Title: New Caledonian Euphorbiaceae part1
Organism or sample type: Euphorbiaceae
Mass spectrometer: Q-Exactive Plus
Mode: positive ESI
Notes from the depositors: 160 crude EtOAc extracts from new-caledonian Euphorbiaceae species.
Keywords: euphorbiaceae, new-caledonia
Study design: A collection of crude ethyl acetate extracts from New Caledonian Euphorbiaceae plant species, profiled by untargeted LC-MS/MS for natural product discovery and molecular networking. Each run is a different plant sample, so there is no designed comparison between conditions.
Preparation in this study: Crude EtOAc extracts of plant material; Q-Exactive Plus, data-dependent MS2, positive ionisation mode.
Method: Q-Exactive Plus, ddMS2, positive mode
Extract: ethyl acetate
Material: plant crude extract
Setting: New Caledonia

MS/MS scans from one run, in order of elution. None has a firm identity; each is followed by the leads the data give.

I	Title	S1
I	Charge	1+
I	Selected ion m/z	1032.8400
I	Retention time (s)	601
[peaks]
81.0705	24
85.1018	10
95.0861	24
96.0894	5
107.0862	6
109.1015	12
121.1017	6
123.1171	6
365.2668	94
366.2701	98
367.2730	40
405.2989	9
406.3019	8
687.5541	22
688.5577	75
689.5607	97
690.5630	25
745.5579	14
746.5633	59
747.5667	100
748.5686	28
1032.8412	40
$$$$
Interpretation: Small ions: 109.1015 C8H13+, 107.0862 C8H11+, 95.0861 C7H11+, 85.1018 C6H13+, 81.0705 C6H9+.

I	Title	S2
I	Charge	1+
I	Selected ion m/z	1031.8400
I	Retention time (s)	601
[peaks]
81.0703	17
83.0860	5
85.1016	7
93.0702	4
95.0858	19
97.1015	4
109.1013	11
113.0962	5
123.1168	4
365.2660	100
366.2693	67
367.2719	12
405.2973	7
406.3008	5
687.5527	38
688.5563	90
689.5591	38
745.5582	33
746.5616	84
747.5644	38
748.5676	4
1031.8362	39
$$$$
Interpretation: Best ion formula, uncertain: C61H114NaO10+. What was isolated is the M+2 isotope of that ion.

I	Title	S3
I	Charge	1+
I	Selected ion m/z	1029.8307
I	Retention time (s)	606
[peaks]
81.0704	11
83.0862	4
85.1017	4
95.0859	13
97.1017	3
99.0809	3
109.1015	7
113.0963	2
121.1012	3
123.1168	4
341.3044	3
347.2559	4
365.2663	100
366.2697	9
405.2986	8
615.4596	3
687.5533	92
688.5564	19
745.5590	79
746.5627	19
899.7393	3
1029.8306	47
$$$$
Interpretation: Small ions: 109.1015 C8H13+, 95.0859 C7H11+, 81.0704 C6H9+.

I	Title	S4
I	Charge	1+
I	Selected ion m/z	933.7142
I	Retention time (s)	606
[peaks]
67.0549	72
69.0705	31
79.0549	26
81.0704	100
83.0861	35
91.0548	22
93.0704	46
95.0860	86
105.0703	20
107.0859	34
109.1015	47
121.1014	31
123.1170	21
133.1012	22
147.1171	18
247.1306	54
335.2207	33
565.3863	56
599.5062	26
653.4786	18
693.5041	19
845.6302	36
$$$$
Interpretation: Small ions: 109.1015 C8H13+, 107.0859 C8H11+, 105.0703 C8H9+, 95.0860 C7H11+, 93.0704 C7H9+, 91.0548 C7H7+, 83.0861 C6H11+, 81.0704 C6H9+, 79.0549 C6H7+, 69.0705 C5H9+, 67.0549 C5H7+. Possible markers: 91.0548 (benzyl or tropylium).

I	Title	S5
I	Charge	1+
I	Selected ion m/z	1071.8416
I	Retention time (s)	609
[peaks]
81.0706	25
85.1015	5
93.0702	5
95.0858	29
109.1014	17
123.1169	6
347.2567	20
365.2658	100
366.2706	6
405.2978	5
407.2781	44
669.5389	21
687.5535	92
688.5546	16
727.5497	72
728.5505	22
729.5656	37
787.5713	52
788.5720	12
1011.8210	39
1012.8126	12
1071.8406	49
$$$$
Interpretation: Small ions: 109.1014 C8H13+, 95.0858 C7H11+, 81.0706 C6H9+.

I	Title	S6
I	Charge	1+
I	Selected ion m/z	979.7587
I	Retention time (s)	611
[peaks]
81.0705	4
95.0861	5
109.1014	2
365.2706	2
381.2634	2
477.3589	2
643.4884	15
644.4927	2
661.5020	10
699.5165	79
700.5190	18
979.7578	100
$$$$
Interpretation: Small ions: 95.0861 C7H11+, 81.0705 C6H9+.

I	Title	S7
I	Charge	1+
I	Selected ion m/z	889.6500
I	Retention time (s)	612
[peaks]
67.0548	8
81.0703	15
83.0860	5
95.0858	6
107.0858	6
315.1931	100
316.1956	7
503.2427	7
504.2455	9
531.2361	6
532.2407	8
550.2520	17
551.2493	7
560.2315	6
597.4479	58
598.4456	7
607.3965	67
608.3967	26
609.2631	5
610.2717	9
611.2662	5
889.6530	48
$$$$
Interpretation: Small ions: 107.0858 C8H11+, 95.0858 C7H11+, 83.0860 C6H11+, 81.0703 C6H9+, 67.0548 C5H7+.

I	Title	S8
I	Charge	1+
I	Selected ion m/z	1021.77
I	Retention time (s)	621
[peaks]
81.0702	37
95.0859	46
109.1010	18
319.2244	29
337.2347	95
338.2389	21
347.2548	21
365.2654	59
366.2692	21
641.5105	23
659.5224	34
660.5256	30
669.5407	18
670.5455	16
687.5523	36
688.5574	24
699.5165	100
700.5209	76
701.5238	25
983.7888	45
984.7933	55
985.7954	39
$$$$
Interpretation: Small ions: 109.1010 C8H13+, 95.0859 C7H11+, 81.0702 C6H9+.

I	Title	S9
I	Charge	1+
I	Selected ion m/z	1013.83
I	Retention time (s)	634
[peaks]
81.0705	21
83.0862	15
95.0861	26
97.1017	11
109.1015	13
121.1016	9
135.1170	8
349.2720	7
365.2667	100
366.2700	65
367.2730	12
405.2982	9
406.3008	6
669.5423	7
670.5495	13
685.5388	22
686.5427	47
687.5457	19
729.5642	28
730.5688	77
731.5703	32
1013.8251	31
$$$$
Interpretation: Best ion formula, uncertain: C61H112NaO9+.

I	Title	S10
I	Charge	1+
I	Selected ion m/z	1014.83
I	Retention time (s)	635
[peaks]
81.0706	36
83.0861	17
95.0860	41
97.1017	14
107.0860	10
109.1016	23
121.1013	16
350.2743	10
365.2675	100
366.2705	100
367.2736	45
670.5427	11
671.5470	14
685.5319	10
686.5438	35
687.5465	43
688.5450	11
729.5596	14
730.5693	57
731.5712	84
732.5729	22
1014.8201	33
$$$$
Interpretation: Small ions: 109.1016 C8H13+, 107.0860 C8H11+, 97.1017 C7H13+, 95.0860 C7H11+, 83.0861 C6H11+, 81.0706 C6H9+.

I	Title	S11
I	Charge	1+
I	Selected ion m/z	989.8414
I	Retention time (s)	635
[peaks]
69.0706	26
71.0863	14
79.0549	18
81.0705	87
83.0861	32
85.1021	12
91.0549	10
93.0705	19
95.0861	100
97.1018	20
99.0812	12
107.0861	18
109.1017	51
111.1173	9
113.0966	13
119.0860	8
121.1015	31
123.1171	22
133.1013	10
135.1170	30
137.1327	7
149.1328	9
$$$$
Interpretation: Small ions: 149.1328 C11H17+, 137.1327 C10H17+, 119.0860 C9H11+, 113.0966 C7H13O+, 111.1173 C8H15+, 109.1017 C8H13+, 107.0861 C8H11+, 99.0812 C6H11O+, 97.1018 C7H13+, 95.0861 C7H11+, 93.0705 C7H9+, 91.0549 C7H7+, 85.1021 C6H13+, 83.0861 C6H11+, 81.0705 C6H9+, 79.0549 C6H7+, 71.0863 C5H11+, 69.0706 C5H9+.

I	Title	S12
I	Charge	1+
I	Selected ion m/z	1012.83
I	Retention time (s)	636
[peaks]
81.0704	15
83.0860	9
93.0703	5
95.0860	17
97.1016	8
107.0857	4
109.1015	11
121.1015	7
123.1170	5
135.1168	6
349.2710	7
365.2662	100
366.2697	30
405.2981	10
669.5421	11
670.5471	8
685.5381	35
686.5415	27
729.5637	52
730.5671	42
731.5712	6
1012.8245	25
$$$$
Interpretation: Best ion formula, uncertain: C61H112NaO9+.

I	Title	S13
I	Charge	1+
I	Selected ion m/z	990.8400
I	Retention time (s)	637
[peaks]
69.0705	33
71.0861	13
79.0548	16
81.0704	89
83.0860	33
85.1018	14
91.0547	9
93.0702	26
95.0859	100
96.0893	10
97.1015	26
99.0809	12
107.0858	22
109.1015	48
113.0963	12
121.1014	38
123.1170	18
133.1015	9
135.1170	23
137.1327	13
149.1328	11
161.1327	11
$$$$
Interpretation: Small ions: 161.1327 C12H17+, 149.1328 C11H17+, 137.1327 C10H17+, 109.1015 C8H13+, 107.0858 C8H11+, 99.0809 C6H11O+, 97.1015 C7H13+, 95.0859 C7H11+, 93.0702 C7H9+, 91.0547 C7H7+, 85.1018 C6H13+, 83.0860 C6H11+, 81.0704 C6H9+, 79.0548 C6H7+, 71.0861 C5H11+, 69.0705 C5H9+.

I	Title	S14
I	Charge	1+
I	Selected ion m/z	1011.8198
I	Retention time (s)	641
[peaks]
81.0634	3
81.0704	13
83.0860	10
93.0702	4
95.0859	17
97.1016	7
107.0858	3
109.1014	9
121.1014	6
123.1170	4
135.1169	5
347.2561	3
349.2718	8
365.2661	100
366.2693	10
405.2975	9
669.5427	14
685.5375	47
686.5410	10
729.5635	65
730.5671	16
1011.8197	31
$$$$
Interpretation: Small ions: 109.1014 C8H13+, 97.1016 C7H13+, 95.0859 C7H11+, 83.0860 C6H11+, 81.0704 C6H9+.

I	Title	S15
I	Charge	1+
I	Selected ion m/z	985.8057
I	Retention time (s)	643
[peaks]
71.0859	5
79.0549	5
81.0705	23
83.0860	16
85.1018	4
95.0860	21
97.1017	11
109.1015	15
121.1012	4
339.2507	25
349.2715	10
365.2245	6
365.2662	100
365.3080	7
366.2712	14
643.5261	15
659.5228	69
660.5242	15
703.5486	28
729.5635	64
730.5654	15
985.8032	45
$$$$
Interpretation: Small ions: 109.1015 C8H13+, 97.1017 C7H13+, 95.0860 C7H11+, 83.0860 C6H11+, 81.0705 C6H9+, 79.0549 C6H7+.

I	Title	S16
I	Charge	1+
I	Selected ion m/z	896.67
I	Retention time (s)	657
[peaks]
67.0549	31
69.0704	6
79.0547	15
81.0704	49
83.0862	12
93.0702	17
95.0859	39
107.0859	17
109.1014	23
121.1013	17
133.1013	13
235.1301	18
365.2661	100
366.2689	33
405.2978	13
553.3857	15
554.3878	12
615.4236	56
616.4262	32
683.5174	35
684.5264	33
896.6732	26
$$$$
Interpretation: Small ions: 109.1014 C8H13+, 107.0859 C8H11+, 95.0859 C7H11+, 93.0702 C7H9+, 83.0862 C6H11+, 81.0704 C6H9+, 79.0547 C6H7+, 69.0704 C5H9+, 67.0549 C5H7+.

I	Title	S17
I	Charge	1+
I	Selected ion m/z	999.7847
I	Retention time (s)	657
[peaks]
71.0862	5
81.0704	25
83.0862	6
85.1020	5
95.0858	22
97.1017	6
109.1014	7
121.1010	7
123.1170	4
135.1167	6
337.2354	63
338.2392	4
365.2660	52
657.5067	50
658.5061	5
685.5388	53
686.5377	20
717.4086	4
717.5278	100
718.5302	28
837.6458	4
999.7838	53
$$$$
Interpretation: Small ions: 109.1014 C8H13+, 97.1017 C7H13+, 95.0858 C7H11+, 85.1020 C6H13+, 83.0862 C6H11+, 81.0704 C6H9+.

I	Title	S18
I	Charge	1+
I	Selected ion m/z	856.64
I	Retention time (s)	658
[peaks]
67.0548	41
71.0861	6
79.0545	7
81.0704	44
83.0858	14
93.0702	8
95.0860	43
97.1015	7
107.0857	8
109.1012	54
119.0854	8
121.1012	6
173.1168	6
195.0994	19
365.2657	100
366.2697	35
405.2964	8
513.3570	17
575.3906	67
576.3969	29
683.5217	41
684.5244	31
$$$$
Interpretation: Small ions: 119.0854 C9H11+, 109.1012 C8H13+, 107.0857 C8H11+, 97.1015 C7H13+, 95.0860 C7H11+, 93.0702 C7H9+, 83.0858 C6H11+, 81.0704 C6H9+, 79.0545 C6H7+, 71.0861 C5H11+, 67.0548 C5H7+.

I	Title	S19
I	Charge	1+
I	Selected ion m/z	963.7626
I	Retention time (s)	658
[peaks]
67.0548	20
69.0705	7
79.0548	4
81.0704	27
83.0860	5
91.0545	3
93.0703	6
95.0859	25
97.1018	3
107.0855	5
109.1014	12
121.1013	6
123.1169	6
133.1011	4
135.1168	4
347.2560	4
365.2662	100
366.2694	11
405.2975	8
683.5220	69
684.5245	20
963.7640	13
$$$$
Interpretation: Small ions: 109.1014 C8H13+, 107.0855 C8H11+, 95.0859 C7H11+, 93.0703 C7H9+, 83.0860 C6H11+, 81.0704 C6H9+, 69.0705 C5H9+, 67.0548 C5H7+.

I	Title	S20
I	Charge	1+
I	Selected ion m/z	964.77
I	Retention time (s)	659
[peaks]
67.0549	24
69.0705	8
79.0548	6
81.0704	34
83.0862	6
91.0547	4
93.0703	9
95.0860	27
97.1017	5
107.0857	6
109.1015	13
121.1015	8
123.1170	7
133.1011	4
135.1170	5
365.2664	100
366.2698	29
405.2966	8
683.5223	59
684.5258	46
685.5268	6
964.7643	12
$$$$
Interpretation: Small ions: 109.1015 C8H13+, 107.0857 C8H11+, 95.0860 C7H11+, 93.0703 C7H9+, 83.0862 C6H11+, 81.0704 C6H9+, 79.0548 C6H7+, 69.0705 C5H9+, 67.0549 C5H7+.

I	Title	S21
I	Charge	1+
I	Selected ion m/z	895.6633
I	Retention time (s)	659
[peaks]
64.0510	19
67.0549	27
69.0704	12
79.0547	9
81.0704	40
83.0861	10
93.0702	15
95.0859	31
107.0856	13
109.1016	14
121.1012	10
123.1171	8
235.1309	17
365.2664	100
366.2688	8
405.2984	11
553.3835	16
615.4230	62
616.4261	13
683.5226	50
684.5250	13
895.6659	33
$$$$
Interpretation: Small ions: 109.1016 C8H13+, 107.0856 C8H11+, 95.0859 C7H11+, 93.0702 C7H9+, 83.0861 C6H11+, 81.0704 C6H9+, 79.0547 C6H7+, 69.0704 C5H9+, 67.0549 C5H7+.

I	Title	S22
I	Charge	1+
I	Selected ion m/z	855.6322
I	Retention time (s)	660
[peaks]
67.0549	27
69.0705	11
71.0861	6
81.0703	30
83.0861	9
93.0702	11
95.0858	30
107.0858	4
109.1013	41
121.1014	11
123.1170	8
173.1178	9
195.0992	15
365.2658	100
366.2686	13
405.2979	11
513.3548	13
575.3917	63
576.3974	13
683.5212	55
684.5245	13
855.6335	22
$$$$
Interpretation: Small ions: 173.1178 C9H17O3+, 109.1013 C8H13+, 95.0858 C7H11+, 93.0702 C7H9+, 83.0861 C6H11+, 81.0703 C6H9+, 71.0861 C5H11+, 69.0705 C5H9+, 67.0549 C5H7+.
